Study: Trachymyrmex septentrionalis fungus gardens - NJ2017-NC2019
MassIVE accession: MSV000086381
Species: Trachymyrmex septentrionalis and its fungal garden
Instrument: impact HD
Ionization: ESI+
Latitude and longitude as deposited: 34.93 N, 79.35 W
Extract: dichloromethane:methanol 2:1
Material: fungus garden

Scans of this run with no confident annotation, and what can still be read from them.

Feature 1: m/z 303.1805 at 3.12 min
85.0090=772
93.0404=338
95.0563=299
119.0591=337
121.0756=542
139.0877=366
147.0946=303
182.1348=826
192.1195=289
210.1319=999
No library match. Formula: undetermined. Fragments with one fitting formula: 121.0756 C7H9N2+.

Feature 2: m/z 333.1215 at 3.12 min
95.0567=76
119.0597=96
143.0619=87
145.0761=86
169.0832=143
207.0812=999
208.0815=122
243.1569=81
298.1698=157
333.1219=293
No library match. Ranked ion formulas (unconfirmed): C13H22N2O6P+ (score 0.56, explains 35%). The first would be C13H21N2O6P as [M+H]+. Under C13H22N2O6P+: fragments: 145.0761 C9H9N2+, 119.0597 C7H7N2+.

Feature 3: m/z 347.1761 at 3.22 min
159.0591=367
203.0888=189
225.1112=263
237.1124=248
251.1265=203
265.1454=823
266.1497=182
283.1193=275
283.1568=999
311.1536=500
Ion formula probably C22H23N2O2+. Another ion of the same compound would help confirm this.

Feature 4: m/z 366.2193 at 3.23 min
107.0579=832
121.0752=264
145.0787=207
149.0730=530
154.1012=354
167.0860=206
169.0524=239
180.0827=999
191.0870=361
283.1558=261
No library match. Formula: undetermined. Fragments with one fitting formula: 167.0860 C13H11+.

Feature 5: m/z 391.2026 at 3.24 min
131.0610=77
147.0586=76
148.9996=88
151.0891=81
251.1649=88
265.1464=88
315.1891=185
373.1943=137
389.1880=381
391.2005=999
Ion formula probably C24H27N2O3+.

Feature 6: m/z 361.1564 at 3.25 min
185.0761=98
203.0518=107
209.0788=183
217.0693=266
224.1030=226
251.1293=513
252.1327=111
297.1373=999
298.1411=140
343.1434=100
Ion formula probably C19H22FN2O4+. This scan alone may not settle the call.

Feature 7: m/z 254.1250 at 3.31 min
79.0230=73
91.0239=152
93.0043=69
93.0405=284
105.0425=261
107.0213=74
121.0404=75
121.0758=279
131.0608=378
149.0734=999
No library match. Formula: undetermined. Fragments with one fitting formula: 131.0608 C8H7N2+, 121.0758 C7H9N2+.

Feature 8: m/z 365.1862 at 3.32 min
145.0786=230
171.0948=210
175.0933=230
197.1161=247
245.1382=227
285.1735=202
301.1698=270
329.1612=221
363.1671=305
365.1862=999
Ion formula probably C22H25N2O3+. This scan alone may not settle the call.

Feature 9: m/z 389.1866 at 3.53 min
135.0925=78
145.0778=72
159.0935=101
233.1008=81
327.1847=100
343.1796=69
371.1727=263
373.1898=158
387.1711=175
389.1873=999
Ion formula probably C24H25N2O3+. This scan alone may not settle the call.

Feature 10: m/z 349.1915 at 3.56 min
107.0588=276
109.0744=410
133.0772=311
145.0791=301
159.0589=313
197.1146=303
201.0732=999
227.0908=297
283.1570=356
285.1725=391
Ion formula probably C22H25N2O2+. Another ion of the same compound would help confirm this. Some main peaks are unassigned, so the spectrum may be mixed.

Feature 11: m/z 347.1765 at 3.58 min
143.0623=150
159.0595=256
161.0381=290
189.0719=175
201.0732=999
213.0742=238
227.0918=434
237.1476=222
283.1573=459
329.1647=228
Ion formula probably C22H23N2O2+. Another ion of the same compound would help confirm this. Some main peaks are unassigned, so the spectrum may be mixed.

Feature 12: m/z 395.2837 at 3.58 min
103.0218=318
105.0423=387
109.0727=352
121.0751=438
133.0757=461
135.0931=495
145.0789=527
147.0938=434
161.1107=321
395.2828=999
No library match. Formula: undetermined. Fragments with one fitting formula: 133.0757 C8H9N2+.

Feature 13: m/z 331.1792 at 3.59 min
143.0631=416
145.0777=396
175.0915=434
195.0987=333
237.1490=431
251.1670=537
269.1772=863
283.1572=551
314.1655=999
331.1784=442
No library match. Formula: undetermined.

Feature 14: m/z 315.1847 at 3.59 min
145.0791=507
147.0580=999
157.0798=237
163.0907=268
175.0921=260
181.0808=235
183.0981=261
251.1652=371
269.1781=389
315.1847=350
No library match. Formula: undetermined. Precursor loses CH2O2 to 269.1781.

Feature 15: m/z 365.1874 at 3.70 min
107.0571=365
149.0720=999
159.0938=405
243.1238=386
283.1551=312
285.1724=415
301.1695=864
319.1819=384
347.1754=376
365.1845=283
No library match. Formula: undetermined. Precursor loses H2O to 347.1754, CH2O2 to 319.1819, CH2O2 + H2O to 301.1695.

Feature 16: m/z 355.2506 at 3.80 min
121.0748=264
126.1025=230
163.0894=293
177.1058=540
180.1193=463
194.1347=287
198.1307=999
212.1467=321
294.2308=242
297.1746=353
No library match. Formula: undetermined. Fragments with one fitting formula: 126.1025 C6H12N3+.

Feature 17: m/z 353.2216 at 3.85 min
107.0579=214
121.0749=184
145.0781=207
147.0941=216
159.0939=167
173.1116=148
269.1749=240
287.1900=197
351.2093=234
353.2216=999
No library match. Formula: undetermined.

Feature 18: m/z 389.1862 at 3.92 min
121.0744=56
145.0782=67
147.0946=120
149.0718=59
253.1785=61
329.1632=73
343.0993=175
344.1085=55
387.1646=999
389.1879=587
Ion formula probably C24H25N2O3+. This scan alone may not settle the call. Some main peaks are unassigned, so the spectrum may be mixed.

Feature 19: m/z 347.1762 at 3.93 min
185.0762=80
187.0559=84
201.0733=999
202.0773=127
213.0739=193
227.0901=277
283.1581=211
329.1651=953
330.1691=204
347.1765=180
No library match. Ranked ion formulas (unconfirmed): C14H27N4O4S+ (score 0.18, explains 70%). Precursor loses H2O to 329.1651.

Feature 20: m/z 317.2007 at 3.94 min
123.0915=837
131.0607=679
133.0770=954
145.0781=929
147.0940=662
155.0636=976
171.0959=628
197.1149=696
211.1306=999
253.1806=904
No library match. Formula: undetermined. Fragments with one fitting formula: 131.0607 C8H7N2+, 123.0915 C7H11N2+.

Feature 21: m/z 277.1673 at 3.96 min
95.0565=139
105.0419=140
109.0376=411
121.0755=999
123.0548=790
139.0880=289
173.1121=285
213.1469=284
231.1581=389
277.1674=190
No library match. Formula: undetermined. Fragments with one fitting formula: 123.0548 C6H7N2O+.

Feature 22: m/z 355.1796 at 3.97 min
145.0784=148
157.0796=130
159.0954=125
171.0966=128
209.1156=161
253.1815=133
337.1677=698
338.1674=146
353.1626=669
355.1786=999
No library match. Formula: undetermined. Precursor loses H2O to 337.1677.

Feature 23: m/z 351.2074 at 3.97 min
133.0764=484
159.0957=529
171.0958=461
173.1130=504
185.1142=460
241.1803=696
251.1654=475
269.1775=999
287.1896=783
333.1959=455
Ion formula probably C22H27N2O2+. This scan alone may not settle the call. Some main peaks are unassigned, so the spectrum may be mixed.

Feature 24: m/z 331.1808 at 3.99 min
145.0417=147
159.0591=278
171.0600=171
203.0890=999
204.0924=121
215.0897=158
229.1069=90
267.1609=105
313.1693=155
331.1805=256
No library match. Ranked ion formulas (unconfirmed): C14H27N4O3S+ (score 0.56, explains 53%). The first would be C14H26N4O3S as [M+H]+. Under C14H27N4O3S+: assigned ions: 313.1693 C14H25N4O2S+, 159.0591 C6H11N2OS+. Precursor loses H2O to 313.1693.

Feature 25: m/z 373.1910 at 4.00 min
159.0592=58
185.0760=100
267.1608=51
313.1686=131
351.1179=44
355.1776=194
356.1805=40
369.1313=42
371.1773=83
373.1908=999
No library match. Formula: undetermined. Precursor loses C2H4O2 to 313.1686.

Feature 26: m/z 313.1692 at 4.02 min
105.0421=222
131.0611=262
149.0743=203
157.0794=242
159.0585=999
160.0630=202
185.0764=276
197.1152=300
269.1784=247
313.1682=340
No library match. Formula: undetermined. Precursor loses CO2 to 269.1784.

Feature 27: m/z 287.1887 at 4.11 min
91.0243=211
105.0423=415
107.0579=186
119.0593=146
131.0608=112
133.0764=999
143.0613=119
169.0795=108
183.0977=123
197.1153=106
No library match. Formula: undetermined. Fragments with one fitting formula: 133.0764 C8H9N2+, 131.0608 C8H7N2+.

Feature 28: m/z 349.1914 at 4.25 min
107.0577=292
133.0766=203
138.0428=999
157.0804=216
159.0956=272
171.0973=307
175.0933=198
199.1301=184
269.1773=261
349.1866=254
Ion formula probably C22H25N2O2+. Some main peaks are unassigned, so the spectrum may be mixed.

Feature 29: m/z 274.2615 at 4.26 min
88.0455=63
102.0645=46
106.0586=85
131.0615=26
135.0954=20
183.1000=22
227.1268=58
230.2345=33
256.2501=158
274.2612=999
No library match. Formula: undetermined. Precursor loses H2O to 256.2501.

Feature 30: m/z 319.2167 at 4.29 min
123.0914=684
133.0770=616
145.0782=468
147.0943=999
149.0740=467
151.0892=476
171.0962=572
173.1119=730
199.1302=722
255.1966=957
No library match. Formula: undetermined. Fragments with one fitting formula: 123.0914 C7H11N2+.
